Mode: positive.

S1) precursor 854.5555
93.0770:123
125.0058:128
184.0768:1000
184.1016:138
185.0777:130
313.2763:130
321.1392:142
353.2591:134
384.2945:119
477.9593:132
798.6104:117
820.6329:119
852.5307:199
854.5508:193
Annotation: Tentative composition C46H81NO11P+. Estimated probability 0.57. Retention time: 9.2 min.

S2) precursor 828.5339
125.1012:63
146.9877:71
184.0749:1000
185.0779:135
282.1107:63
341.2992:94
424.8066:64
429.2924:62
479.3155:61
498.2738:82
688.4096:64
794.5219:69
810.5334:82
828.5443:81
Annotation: C44H79NO11P+; most likely C44H78NO11P as [M+H]+. No structure assigned. A better scan would help confirm this. Estimated probability 0.73. Retention time: 8.8 min.
Structure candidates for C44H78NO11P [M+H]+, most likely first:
- 0.28 CCCCCC=CCC1C(=CC2OC2CCCC(=O)OC(COC(=O)CCCCCCCCCCCCCCC)COP(=O)([O-])OCC[N+](C)(C)C)C(=O)CC1O
- 0.72 other

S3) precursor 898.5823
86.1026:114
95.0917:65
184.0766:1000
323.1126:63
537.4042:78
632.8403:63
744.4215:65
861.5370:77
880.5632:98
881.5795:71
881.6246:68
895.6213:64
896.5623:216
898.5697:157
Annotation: Tentative composition C48H85NO12P+. Estimated probability 0.62. Retention time: 8.3 min.

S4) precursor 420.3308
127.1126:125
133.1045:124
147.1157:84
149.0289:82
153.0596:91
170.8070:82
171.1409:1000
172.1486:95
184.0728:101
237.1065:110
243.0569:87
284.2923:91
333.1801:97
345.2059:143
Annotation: Ion formula C22H46NO6+; adduct and structure open. A better scan would help confirm this. Much of the strong signal is not assigned to this ion. Retention time: 8.7 min.

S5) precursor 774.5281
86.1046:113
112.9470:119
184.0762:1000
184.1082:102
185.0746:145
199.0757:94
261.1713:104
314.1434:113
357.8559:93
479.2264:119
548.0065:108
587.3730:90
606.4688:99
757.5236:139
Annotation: Probably PS 35:2, C41H76NO10P, as [M+H]+. Estimated probability 0.74. Retention time: 8.9 min.

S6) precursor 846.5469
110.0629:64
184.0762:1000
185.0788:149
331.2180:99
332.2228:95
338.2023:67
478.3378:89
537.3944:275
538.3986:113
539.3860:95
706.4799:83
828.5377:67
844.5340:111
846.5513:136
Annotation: Tentative composition C44H81NO12P+. A better scan would help confirm this. Estimated probability 0.80. Retention time: 8.2 min.

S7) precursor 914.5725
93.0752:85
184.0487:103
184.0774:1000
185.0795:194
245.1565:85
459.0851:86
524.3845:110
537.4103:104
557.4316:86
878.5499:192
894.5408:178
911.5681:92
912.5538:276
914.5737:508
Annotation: C48H85NO13P+; most likely C48H84NO13P as [M+H]+. No structure assigned. Retention time: 8.4 min.

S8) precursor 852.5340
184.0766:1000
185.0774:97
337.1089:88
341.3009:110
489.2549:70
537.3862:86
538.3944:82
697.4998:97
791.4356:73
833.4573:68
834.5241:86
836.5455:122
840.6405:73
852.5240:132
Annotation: Probably PC 38:7;O3, C46H78NO11P, as [M+H]+. A better scan would help confirm this. Estimated probability 0.70. Retention time: 8.2 min.

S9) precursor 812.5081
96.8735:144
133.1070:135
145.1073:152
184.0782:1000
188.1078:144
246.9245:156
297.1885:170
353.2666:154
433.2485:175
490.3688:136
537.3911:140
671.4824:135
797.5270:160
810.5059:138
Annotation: Tentative composition C41H76NNaO11P+. Another ion of the same compound would help confirm this. Retention time: 8.4 min.

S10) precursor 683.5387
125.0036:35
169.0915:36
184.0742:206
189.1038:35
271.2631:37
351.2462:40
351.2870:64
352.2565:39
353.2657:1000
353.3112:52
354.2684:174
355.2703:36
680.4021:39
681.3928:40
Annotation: Tentative composition C38H76NaO8+. A better scan would help confirm this. Estimated probability 0.84. Retention time: 8.4 min.

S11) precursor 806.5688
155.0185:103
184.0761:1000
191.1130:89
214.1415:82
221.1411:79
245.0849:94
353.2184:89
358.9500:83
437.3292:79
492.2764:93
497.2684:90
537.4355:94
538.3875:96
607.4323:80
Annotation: C46H81NO8P+; most likely C46H80NO8P as [M+H]+. No structure assigned. Estimated probability 0.77. Retention time: 8.3 min.

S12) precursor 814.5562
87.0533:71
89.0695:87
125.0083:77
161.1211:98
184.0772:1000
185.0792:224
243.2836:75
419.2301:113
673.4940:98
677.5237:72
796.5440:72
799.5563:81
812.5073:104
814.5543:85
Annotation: Ion formula C44H81NO10P+; adduct and structure open. Retention time: 8.8 min.

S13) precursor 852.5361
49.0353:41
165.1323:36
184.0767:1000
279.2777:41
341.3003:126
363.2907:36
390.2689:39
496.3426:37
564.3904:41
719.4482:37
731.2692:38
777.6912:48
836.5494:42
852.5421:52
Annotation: A weak lead: PC 38:7;O3, C46H78NO11P, [M+H]+. Estimated probability 0.64. Retention time: 8.8 min.

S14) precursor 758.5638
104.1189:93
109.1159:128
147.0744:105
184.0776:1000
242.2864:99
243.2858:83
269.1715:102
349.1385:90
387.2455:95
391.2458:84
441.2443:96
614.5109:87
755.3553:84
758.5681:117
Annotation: Ion formula C42H81NO8P+; adduct and structure open. A better scan would help confirm this. Much of the strong signal is not assigned to this ion. Retention time: 8.8 min.

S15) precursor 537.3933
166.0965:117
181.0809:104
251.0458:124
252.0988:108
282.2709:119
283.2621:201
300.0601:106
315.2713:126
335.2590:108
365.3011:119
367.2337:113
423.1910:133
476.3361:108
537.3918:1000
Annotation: Tentative composition C35H53O4+. A better scan would help confirm this. Much of the strong signal is not assigned to this ion. Retention time: 9.0 min.

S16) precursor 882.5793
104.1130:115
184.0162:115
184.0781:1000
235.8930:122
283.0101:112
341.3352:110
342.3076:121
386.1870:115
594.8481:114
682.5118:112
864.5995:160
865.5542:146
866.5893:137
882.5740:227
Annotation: Tentative composition C48H85NO11P+. A better scan would help confirm this. Retention time: 9.1 min.

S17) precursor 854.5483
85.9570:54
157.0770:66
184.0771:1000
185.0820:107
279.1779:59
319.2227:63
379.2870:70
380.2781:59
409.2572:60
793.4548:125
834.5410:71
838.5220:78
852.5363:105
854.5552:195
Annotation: Ion formula C46H81NO11P+; adduct and structure open. A better scan would help confirm this. Retention time: 8.6 min.

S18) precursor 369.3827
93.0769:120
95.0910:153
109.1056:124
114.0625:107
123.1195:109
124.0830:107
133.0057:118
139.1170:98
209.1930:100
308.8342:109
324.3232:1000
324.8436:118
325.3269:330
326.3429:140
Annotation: Tentative composition C23H49N2O+. Retention time: 8.4 min.

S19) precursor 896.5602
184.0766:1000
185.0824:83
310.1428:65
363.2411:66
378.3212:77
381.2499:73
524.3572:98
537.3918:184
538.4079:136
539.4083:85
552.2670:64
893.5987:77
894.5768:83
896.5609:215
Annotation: Tentative composition C48H83NO12P+. Another ion of the same compound would help confirm this. Estimated probability 0.58. Retention time: 8.4 min.

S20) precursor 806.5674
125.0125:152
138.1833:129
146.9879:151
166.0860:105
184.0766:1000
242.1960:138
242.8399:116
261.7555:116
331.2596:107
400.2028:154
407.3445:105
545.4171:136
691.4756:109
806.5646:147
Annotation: Assigned ions: 545.4171 C34H57O5+, 400.2028 C23H31NO3P+. Probably PC 38:6, C46H80NO8P, as [M+H]+. Estimated probability 0.74. Retention time: 8.9 min.

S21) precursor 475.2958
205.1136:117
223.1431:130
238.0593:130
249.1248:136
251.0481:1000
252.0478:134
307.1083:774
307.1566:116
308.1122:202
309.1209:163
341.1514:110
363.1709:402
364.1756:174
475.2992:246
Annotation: Assigned ions: 363.1709 C20H28O4P+, 307.1083 C16H20O4P+, 249.1248 C11H22O4P+. C28H44O4P+; most likely C28H43O4P as [M+H]+. No structure assigned. Retention time: 8.7 min.

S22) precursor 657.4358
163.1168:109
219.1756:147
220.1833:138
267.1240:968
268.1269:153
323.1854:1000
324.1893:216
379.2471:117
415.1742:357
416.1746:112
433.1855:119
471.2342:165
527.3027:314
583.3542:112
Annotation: Fragments: 527.3027 C31H43O7+, 433.1855 C23H29O8+, 415.1742 C23H27O7+, 323.1854 C18H27O5+, 267.1240 C14H19O5+, 219.1756 C15H23O+. Tentatively CC(C)(C)c1cc(CCC(=O)OCC(CO)(CO)COC(=O)CCc2cc(C(C)(C)C)c(O)c(C(C)(C)C)c2)cc(C(C)(C)C)c1O (C39H60O8, [M+H]+). Estimated probability 0.62. Retention time: 8.6 min.
Structure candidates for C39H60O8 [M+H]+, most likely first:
- 0.62 CC(C)(C)c1cc(CCC(=O)OCC(CO)(CO)COC(=O)CCc2cc(C(C)(C)C)c(O)c(C(C)(C)C)c2)cc(C(C)(C)C)c1O
- 0.07 CC(C)(C)c1cc(CCC(=O)OCC(C)(COC(=O)CCc2cc(C(C)(C)C)c(O)c(C(C)(C)C)c2)C(O)O)cc(C(C)(C)C)c1O
- 0.31 other

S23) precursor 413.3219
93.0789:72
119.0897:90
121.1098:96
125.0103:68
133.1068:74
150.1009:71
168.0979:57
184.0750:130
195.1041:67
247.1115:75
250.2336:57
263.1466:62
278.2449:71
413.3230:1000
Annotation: No confident match or formula. Retention time: 8.7 min.

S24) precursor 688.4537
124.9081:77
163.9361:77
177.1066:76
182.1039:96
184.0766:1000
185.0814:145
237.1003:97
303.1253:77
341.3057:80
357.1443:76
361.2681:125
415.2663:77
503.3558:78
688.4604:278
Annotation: Fragments: 357.1443 C17H26O6P+, 341.3057 C21H41O3+. Probably PS 30:1, C36H68NO10P, as [M+H-H2O]+. Estimated probability 0.74. Retention time: 8.5 min.

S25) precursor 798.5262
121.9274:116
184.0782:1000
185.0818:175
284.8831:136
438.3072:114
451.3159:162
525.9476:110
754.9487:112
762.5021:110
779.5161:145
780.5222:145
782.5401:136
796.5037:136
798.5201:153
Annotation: Tentative composition C43H77NO10P+. Retention time: 8.8 min.

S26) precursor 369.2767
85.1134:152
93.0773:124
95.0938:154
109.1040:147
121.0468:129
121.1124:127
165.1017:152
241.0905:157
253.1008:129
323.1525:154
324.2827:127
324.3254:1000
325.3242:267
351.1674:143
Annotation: Unassigned. Retention time: 8.9 min.

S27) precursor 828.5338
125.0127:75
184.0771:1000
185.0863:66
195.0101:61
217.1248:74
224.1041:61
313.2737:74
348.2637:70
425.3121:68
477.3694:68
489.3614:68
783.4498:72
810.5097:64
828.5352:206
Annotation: Tentative composition C44H79NO11P+. A better scan would help confirm this. Retention time: 8.3 min.

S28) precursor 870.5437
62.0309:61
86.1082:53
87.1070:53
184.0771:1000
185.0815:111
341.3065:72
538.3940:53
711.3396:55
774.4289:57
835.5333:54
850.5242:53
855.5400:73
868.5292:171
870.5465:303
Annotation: Tentative composition C46H81NO12P+. A better scan would help confirm this. Retention time: 8.3 min.

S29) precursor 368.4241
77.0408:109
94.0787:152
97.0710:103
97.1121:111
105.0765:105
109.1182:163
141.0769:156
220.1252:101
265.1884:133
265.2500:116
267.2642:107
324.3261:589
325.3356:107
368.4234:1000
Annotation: Tentative composition C25H54N+. Much of the strong signal is not assigned to this ion. Retention time: 9.1 min.

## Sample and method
Organism: Mus musculus
Instrument: maXis
Study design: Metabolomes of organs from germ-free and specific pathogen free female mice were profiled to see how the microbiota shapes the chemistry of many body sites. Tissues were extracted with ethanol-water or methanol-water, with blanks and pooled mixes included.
Sample metadata: method: extraction ethanol-water (9:1); C18 positive ESI; genotype: specific pathogen free; extract: ethanol-water (9:1); health: healthy; sex: female
Dataset: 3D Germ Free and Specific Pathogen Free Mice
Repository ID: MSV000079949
